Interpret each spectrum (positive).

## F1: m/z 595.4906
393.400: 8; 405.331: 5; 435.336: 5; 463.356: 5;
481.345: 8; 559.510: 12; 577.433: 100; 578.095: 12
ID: Ion formula probably C36H67O6+. A better scan would help confirm this. Some main peaks are unassigned, so the spectrum may be mixed. Eluted at 501 s.

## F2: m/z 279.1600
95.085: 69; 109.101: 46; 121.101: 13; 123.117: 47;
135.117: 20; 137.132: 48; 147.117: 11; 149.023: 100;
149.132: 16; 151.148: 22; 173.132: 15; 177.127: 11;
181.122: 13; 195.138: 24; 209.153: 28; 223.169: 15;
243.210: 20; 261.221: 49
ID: Small ions: 173.132 C13H17+, 151.148 C11H19+, 149.132 C11H17+, 147.117 C11H15+, 137.132 C10H17+, 135.117 C10H15+, 123.117 C9H15+, 121.101 C9H13+, 109.101 C8H13+, 95.085 C7H11+. Eluted at 495 s.

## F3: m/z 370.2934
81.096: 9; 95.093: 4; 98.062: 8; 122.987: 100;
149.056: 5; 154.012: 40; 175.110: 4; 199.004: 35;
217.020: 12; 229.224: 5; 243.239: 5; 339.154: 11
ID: Ion formula probably C21H40NO4+. A better scan would help confirm this. Eluted at 508 s.

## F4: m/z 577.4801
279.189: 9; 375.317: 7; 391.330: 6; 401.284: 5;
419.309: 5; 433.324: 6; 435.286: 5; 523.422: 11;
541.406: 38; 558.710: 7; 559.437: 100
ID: Ion formula C36H65O5+; adduct and structure open. A better scan would help confirm this. Some main peaks are unassigned, so the spectrum may be mixed. Eluted at 492 s.

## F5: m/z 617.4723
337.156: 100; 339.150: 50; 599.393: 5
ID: Ion formula probably C36H66NaO6+. Eluted at 499 s.

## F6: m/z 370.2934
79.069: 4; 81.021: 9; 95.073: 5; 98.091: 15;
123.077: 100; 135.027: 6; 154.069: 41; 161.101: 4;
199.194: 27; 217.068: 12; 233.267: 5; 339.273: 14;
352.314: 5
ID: Ion formula probably C21H40NO4+. Some main peaks are unassigned, so the spectrum may be mixed. Eluted at 498 s.

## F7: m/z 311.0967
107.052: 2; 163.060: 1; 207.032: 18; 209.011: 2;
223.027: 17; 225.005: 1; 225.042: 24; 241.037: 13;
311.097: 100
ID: Reads as siloxane background ion. (p = 0.95). Eluted at 490 s.

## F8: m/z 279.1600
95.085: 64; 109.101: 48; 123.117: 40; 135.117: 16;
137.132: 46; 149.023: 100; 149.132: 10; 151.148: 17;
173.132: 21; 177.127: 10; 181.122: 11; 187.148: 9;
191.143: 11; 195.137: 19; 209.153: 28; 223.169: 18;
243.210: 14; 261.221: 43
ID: Small ions: 173.132 C13H17+, 151.148 C11H19+, 149.132 C11H17+, 137.132 C10H17+, 135.117 C10H15+, 123.117 C9H15+, 109.101 C8H13+, 95.085 C7H11+. Tentative formulas, best first: C13H27O4S+ (82% of fragment height). Eluted at 504 s.

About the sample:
Species: Homo sapiens
MS platform: LTQ Velos ETD
Study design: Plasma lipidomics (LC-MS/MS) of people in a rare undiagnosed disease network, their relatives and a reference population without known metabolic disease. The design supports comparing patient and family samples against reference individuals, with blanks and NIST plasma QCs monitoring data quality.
Method: LC-MS/MS lipidomics positive mode
Material: blood plasma
Clinical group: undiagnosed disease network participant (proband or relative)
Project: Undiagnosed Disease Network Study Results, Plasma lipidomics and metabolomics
